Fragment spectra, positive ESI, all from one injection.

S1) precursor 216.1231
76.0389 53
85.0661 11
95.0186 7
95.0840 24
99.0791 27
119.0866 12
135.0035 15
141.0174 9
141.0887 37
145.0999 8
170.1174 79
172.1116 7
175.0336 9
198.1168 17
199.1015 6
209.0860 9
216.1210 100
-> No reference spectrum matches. No confident formula. Losses from the precursor: CH2O2 to 170.1174. Elutes at 259 s.

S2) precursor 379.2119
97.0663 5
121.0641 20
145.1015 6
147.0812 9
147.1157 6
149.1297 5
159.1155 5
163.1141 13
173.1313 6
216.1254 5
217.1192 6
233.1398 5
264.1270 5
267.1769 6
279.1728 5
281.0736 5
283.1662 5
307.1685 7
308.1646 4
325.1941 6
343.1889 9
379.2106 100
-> Ion formula probably C21H31O6+. This scan alone may not settle the call. Elutes at 270 s.

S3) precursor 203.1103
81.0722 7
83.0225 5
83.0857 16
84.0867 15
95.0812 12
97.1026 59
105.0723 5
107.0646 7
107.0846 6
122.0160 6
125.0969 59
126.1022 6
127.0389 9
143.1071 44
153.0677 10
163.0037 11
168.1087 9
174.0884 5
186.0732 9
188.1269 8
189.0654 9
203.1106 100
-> Ion formula probably C10H19O2S+. This scan alone may not settle the call. Elutes at 266 s.

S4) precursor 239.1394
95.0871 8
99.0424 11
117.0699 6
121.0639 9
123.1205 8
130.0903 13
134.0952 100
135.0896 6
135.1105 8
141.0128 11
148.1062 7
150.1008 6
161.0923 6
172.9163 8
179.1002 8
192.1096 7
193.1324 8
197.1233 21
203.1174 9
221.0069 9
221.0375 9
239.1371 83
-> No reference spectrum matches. Candidate ion formulas, none certain: C12H19N2O3+, score 0.65. Top candidate: [M+H]+ of C12H18N2O3. Under C12H19N2O3+: peaks explained: 203.1174 C12H15N2O+, 193.1324 C11H17N2O+, 161.0923 C6H13N2O3+, 121.0639 C8H9O+, 117.0699 C9H9+. Elutes at 260 s.

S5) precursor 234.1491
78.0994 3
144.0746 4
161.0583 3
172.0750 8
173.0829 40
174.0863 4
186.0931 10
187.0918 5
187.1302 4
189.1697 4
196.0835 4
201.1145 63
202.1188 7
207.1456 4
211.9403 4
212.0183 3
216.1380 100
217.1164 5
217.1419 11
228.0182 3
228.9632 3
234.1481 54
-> Composition C14H20NO2+; not identified further. Likely class: Indoles and derivatives. This scan alone may not settle the call. Confidence 0.98. Elutes at 263 s.
Annotated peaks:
  234.1481 = C14H20NO2+ (precursor)
  216.1380 = C14H18NO+ loss of H2O
  201.1145 = C13H15NO+•
  186.0931 = C12H12NO+ loss of C2H8O
  173.0829 = C11H11NO+•
  172.0750 = C11H10NO+ loss of C3H10O

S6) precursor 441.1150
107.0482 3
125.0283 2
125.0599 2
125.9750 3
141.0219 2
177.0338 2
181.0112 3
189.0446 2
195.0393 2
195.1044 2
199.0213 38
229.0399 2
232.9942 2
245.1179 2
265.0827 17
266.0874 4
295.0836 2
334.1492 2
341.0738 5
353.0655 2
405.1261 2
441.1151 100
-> Ion formula probably C21H22NaO9+. Confidence 0.58. Elutes at 267 s.
Annotated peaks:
  441.1151 = C21H22NaO9+ (precursor)
  295.0836 = C14H15O7+
  265.0827 = C15H14NaO3+
  245.1179 = C15H17O3+
  232.9942 = C7H5O9+
  199.0213 = C6H8NaO6+
  181.0112 = C6H6NaO5+
  125.0599 = C7H9O2+

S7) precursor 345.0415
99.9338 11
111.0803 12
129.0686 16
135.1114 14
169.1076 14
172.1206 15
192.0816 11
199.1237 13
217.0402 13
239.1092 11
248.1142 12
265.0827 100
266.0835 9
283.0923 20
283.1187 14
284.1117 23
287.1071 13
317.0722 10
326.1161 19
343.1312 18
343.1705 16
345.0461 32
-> Composition C15H14NaO6S+; not identified further. Another ion of the same compound would help confirm this. Much of the strong signal is not assigned to this ion. Elutes at 278 s.

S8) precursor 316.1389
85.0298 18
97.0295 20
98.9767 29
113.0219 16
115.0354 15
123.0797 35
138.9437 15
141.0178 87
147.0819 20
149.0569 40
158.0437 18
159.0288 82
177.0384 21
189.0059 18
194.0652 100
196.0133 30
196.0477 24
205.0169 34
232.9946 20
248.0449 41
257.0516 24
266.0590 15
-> Composition C14H22NO7+; not identified further. Elutes at 260 s.

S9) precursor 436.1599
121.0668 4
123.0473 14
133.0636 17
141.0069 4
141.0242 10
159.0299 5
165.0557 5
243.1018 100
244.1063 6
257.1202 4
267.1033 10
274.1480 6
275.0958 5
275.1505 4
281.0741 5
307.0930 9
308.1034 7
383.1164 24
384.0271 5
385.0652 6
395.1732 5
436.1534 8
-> C21H26NO9+; most likely C21H22O9 as [M+NH4]+. No structure assigned. Confidence 0.79. Elutes at 265 s.
Annotated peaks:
  267.1033 = C17H15O3+
  243.1018 = C15H15O3+
  165.0557 = C9H9O3+
  159.0299 = C6H7O5+

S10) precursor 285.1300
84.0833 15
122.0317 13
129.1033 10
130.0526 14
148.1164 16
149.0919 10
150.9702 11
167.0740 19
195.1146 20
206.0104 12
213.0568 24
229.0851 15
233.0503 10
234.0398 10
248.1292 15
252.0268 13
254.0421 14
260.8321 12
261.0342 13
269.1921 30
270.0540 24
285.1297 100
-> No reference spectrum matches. No confident formula. Elutes at 263 s.

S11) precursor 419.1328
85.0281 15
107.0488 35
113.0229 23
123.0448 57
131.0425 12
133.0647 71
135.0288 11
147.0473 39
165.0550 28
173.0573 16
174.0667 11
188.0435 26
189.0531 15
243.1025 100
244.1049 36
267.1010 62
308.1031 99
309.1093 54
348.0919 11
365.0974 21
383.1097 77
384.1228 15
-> C21H23O9+; most likely C21H22O9 as [M+H]+. No structure assigned. Confidence 0.86. Elutes at 267 s.
Ranked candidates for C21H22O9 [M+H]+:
  Equol 7-O-glucuronide, O=C(O)C1OC(Oc2ccc3c(c2)OCC(c2ccc(O)cc2)C3)C(O)C(O)C1O (0.18)
  Equol 4'-O-glucuronide, O=C(O)C1OC(Oc2ccc(C3COc4cc(O)ccc4C3)cc2)C(O)C(O)C1O (0.03)
  not listed (0.79)
Annotated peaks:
  384.1228 = C21H20O7+•
  308.1031 = C19H16O4+•
  267.1010 = C17H15O3+
  243.1025 = C15H15O3+
  174.0667 = C11H10O2+•
  165.0550 = C9H9O3+
  135.0288 = C4H7O5+
  133.0647 = C9H9O+
  123.0448 = C7H7O2+
  113.0229 = C5H5O3+
  107.0488 = C7H7O+
  85.0281 = C4H5O2+

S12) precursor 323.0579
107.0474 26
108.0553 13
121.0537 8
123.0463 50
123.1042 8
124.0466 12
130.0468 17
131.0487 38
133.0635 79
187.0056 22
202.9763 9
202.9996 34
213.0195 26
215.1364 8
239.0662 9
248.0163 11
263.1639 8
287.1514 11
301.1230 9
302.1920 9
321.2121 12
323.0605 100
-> Composition C15H15O6S+; not identified further. This scan alone may not settle the call. Elutes at 277 s.

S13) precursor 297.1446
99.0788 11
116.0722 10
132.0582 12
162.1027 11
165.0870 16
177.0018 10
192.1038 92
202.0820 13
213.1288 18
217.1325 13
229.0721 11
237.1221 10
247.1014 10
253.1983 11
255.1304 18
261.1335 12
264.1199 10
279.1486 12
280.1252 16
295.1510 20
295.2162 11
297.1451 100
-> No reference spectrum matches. No confident formula. Losses from the precursor: C2H4O2 to 237.1221. Elutes at 264 s.

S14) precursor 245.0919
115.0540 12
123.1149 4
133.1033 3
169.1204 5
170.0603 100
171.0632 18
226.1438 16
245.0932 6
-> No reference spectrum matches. Candidate ion formulas, none certain: C13H13N2O3+, score 0.34. Losses from the precursor: C2H5NO2 to 170.0603. Elutes at 258 s.

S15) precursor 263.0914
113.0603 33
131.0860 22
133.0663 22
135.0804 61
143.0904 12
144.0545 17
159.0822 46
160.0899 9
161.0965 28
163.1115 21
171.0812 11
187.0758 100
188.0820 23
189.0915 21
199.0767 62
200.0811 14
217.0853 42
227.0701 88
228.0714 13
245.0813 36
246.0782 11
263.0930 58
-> Ion formula probably C14H15O5+. This scan alone may not settle the call. Confidence 0.65. Elutes at 261 s.
Annotated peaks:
  263.0930 = C14H15O5+ (precursor)
  245.0813 = C14H13O4+ loss of H2O
  227.0701 = C14H11O3+ loss of 2 H2O
  217.0853 = C13H13O3+ loss of CH2O2
  199.0767 = C13H11O2+ loss of CH2O2 + H2O
  189.0915 = C12H13O2+ loss of C2H2O3
  187.0758 = C12H11O2+ loss of C2H4O3
  171.0812 = C12H11O+ loss of C2H4O4
  163.1115 = C11H15O+ loss of C3O4
  161.0965 = C11H13O+
  135.0804 = C9H11O+
  133.0663 = C9H9O+
  131.0860 = C10H11+
  113.0603 = C6H9O2+

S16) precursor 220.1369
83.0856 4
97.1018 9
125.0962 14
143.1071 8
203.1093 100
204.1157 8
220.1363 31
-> Ion formula probably C10H22NO2S+. Another ion of the same compound would help confirm this. Confidence 0.65. Elutes at 267 s.
Annotated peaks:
  220.1363 = C10H22NO2S+ (precursor)
  203.1093 = C10H19O2S+ loss of NH3
  143.1071 = C8H15O2+ loss of C2H7NS
  125.0962 = C8H13O+ loss of C2H9NOS
  97.1018 = C7H13+
  83.0856 = C6H11+

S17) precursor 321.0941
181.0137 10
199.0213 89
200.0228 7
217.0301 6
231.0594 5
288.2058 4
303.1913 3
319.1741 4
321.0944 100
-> Ion formula probably C14H18NaO7+. Likely class: Organooxygen compounds. Confidence 0.60. Elutes at 262 s.
Ranked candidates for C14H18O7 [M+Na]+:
  2-Phenylethanol glucuronide, O=C(O)C1OC(OCCc2ccccc2)C(O)C(O)C1O (0.13)
  Cc1ccc(OC2OC(C(=O)O)C(O)C(O)C2O)cc1C (0.06)
  4-ethylphenol glucuronide, CCc1ccc(OC2OC(C(=O)O)C(O)C(O)C2O)cc1 (0.05)
  3,4,5-trihydroxy-6-(1-phenylethoxy)oxane-2-carboxylic acid, CC(OC1OC(C(=O)O)C(O)C(O)C1O)c1ccccc1 (0.04)
  not listed (0.72)
Annotated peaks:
  321.0944 = C14H18NaO7+ (precursor)
  199.0213 = C6H8NaO6+
  181.0137 = C8H5O5+

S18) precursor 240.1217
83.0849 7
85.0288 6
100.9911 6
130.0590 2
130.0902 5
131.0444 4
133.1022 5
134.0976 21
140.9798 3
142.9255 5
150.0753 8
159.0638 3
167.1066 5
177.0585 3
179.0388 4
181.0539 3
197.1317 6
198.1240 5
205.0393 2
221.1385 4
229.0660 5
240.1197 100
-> Composition C10H19NNaO4+; not identified further. Another ion of the same compound would help confirm this. Elutes at 253 s.

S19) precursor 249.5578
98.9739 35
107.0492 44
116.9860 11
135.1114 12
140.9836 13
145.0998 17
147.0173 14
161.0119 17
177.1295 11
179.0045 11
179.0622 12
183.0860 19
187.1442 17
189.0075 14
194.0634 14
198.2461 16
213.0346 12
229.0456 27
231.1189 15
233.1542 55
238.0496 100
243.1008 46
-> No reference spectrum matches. No confident formula. Elutes at 269 s.

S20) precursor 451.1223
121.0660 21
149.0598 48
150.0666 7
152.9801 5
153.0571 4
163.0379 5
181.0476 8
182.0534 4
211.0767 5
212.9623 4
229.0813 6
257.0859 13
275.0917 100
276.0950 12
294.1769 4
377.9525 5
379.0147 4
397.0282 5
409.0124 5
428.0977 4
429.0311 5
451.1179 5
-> Ion formula probably C21H23O11+. This scan alone may not settle the call. Confidence 0.80. Elutes at 281 s.
Annotated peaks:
  275.0917 = C15H15O5+
  211.0767 = C14H11O2+
  149.0598 = C9H9O2+
  121.0660 = C8H9O+

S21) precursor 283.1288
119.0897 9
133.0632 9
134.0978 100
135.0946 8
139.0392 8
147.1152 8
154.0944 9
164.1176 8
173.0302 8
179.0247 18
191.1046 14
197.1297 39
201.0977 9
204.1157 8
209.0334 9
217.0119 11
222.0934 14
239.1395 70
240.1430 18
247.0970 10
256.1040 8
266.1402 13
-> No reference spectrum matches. Candidate ion formulas, none certain: C13H19N2O5+, score 0.12. Losses from the precursor: CO2 to 239.1395, C3H2O3 to 197.1297. Elutes at 252 s.

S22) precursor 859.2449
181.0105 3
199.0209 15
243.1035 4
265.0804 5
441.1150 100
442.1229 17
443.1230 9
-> Ion formula probably C42H44NaO18+. Confidence 0.78. Elutes at 269 s.
Annotated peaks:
  243.1035 = C15H15O3+
  199.0209 = C6H8NaO6+

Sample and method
Organism or sample type: Mus musculus
MS platform: maXis
Preparation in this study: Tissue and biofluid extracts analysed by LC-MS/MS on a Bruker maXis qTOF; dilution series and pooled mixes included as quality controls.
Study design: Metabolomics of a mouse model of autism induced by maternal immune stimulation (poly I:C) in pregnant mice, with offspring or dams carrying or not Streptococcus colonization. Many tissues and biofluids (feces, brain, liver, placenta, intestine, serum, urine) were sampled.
Treatment: poly I:C, Streptococcus
Material: urine
Data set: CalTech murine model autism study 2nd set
